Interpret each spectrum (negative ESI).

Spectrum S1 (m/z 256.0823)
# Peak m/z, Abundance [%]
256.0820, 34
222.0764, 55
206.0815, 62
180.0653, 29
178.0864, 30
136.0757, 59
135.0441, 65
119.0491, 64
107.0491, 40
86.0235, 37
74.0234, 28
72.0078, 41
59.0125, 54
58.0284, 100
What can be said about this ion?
Ion C11H14NO6-, likely [M-H]- of C11H15NO6; structure open. CE 27.5.

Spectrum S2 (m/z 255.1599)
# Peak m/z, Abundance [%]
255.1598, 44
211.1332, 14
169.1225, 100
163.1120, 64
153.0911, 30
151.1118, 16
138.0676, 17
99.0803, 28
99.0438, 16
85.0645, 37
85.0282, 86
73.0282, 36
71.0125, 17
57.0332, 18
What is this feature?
Composition C14H23O4-; not identified further. CE 27.5.

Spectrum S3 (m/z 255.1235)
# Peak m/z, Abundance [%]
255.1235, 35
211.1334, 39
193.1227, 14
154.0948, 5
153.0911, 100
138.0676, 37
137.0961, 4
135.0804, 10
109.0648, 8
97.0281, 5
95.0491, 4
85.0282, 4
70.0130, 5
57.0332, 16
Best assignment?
Neutral losses: CO2 to 211.1334. Fragments with one fitting formula: 138.0676 C6H8N3O-. CE 27.5.

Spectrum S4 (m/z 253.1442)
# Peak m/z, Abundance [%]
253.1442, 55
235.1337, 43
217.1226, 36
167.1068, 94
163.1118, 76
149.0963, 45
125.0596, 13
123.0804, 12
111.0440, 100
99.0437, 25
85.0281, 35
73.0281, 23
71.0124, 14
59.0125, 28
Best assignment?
Neutral losses: H2O to 235.1337, 2 H2O to 217.1226. CE 27.5.

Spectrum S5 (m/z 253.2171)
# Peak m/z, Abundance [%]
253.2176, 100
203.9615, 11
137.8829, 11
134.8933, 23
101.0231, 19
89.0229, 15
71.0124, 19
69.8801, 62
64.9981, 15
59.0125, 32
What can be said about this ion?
Ion C16H29O2-, likely [M-H]- of C16H30O2; structure open. Much of the strong signal is not assigned to this ion. CE 27.5.

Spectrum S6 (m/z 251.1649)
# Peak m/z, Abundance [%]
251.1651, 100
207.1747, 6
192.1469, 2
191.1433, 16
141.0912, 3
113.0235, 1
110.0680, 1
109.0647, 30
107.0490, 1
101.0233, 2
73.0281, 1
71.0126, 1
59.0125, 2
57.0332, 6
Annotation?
Neutral losses: CO2 to 207.1747, C2H4O2 to 191.1433. CE 27.5.

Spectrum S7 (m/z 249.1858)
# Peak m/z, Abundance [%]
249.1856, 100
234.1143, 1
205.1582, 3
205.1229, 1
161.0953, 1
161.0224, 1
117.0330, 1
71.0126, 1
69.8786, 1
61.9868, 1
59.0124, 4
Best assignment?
Composition C16H25O2-; not identified further. CE 27.5.

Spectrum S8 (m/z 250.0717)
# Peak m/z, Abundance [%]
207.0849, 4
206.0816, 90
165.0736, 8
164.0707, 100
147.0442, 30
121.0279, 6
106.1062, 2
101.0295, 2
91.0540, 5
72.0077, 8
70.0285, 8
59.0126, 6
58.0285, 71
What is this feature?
Neutral losses: CO2 to 206.0816, C3H2O3 to 164.0707. CE 27.5.

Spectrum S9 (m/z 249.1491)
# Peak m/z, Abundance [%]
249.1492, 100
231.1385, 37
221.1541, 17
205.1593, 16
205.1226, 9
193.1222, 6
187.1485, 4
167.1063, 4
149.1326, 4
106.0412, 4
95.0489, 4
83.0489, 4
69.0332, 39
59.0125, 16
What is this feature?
Neutral losses: H2O to 231.1385, CO to 221.1541, CO2 to 205.1593. CE 27.5.

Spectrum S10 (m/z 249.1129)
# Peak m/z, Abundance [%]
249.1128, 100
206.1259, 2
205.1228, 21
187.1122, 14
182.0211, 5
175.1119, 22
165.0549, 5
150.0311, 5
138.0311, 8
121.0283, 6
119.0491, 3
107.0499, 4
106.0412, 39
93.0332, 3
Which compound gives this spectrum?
Neutral losses: CO2 to 205.1228, C2H2O3 to 175.1119. Assigned ions: 205.1228 C13H17O2-, 187.1122 C13H15O-, 107.0499 C7H7O-. Ion C14H17O4-, likely [M-H]- of C14H18O4; structure open. CE 27.5.

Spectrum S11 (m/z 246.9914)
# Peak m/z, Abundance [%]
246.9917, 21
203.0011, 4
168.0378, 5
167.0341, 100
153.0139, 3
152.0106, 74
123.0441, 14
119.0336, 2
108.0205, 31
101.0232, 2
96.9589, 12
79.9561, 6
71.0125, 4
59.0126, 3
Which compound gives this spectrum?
Neutral losses: SO3 to 167.0341. CE 27.5.

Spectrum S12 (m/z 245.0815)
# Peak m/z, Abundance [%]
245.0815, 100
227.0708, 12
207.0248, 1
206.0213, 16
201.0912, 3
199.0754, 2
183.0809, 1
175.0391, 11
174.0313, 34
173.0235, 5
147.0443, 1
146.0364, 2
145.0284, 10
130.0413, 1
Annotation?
Neutral losses: H2O to 227.0708. Composition C14H13O4-; not identified further. CE 27.5.

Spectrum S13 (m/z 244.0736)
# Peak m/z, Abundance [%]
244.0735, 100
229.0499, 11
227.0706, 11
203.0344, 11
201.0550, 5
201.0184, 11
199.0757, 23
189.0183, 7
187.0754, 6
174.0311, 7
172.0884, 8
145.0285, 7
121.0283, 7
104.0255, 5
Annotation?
Fragments with one fitting formula: 172.0884 C10H10N3-. CE 27.5.

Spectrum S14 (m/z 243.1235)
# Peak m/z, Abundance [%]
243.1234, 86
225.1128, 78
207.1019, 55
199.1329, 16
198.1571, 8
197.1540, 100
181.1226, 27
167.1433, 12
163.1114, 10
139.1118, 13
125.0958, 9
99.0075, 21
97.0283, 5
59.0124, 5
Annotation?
Neutral losses: H2O to 225.1128, 2 H2O to 207.1019, CO2 to 199.1329. CE 27.5.

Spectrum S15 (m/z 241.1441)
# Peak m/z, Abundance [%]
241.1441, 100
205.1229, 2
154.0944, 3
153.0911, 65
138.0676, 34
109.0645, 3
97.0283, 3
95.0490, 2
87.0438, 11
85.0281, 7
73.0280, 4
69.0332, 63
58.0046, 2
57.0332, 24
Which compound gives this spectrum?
Ion formula probably C13H21O4-. CE 27.5.

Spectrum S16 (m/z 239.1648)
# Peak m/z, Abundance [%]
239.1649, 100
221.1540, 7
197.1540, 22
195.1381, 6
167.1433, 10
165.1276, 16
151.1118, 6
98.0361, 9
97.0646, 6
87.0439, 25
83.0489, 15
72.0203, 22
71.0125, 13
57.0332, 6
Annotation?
Neutral losses: H2O to 221.1540, C2H2O to 197.1540. CE 27.5.

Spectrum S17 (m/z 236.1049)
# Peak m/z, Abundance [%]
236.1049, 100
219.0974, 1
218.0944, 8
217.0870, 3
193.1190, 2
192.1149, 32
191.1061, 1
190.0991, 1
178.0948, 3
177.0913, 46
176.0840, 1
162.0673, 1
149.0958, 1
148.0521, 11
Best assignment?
Neutral losses: H2O to 218.0944, CO2 to 192.1149. CE 27.5.

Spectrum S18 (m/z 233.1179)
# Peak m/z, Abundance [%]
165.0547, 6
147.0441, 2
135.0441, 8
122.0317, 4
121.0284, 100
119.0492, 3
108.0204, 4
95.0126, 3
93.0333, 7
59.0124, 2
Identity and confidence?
Ion formula probably C14H17O3-. CE 27.5.

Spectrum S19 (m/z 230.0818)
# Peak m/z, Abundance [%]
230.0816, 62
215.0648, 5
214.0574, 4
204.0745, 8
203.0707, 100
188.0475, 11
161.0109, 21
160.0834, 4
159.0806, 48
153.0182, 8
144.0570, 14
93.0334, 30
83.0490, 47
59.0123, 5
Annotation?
Neutral losses: HCN to 203.0707. CE 27.5.

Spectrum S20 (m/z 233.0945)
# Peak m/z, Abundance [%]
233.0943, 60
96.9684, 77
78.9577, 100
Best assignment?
Ion C10H18O4P-, likely [M-H]- of C10H19O4P; structure open. CE 27.5.

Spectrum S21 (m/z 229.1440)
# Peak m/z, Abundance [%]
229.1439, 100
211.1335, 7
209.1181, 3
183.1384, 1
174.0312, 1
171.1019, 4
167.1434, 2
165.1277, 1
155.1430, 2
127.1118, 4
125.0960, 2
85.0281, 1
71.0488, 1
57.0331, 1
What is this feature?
Neutral losses: H2O to 211.1335, CH2O2 to 183.1384, CH2O2 + H2O to 165.1277, C2H2O3 to 155.1430. CE 27.5.

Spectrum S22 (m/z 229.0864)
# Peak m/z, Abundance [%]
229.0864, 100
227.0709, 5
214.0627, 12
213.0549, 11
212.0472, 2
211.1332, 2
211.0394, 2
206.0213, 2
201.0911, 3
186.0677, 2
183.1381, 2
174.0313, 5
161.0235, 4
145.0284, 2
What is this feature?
Neutral losses: CO to 201.0911, C5H8 to 161.0235. CE 27.5.

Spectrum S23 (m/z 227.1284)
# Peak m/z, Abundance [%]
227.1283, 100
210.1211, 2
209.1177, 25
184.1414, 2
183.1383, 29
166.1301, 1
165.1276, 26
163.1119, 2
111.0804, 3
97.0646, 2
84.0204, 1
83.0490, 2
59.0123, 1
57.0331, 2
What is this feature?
Neutral losses: H2O to 209.1177, CO2 to 183.1383. CE 27.5.

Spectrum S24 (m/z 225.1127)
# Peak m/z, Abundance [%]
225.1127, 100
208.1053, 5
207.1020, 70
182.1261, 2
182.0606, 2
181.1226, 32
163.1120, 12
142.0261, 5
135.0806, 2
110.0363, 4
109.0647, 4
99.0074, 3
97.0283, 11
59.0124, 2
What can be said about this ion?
Neutral losses: H2O to 207.1020, CO2 to 181.1226. Ion formula probably C12H17O4-. This spectrum alone may not be enough to confirm it. CE 27.5.

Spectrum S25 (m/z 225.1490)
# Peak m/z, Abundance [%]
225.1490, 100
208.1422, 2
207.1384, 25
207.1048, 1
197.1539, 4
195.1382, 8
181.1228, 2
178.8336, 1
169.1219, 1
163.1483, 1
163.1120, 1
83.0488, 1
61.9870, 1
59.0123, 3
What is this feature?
Neutral losses: H2O to 207.1384, CO to 197.1539, CH2O to 195.1382. CE 27.5.

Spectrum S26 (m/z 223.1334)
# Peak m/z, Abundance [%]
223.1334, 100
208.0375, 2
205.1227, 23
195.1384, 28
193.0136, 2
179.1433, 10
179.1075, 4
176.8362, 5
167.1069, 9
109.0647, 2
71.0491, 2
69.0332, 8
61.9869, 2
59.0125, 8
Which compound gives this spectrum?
Neutral losses: H2O to 205.1227, CO to 195.1384, CO2 to 179.1433. CE 27.5.

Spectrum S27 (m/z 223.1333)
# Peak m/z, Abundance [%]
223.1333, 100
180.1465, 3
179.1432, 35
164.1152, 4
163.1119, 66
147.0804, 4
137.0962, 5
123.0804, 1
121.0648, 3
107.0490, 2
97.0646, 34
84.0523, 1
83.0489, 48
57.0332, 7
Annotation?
Neutral losses: CO2 to 179.1432, C2H4O2 to 163.1119. CE 27.5.

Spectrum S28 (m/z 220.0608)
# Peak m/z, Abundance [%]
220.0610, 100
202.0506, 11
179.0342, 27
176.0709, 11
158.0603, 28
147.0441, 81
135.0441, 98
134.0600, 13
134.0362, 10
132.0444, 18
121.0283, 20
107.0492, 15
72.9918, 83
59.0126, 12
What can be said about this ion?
Neutral losses: H2O to 202.0506, CO2 to 176.0709, C3H2O3 to 134.0600. CE 27.5.

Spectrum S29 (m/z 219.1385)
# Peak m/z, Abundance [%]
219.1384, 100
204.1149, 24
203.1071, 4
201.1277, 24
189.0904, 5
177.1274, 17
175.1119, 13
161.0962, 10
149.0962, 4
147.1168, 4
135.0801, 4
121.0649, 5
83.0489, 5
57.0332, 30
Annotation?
Neutral losses: H2O to 201.1277, C2H2O to 177.1274. CE 27.5.

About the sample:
Species named by the depositors: Citrus trifoliata
Mass spectrometer: Q Exactive
Title: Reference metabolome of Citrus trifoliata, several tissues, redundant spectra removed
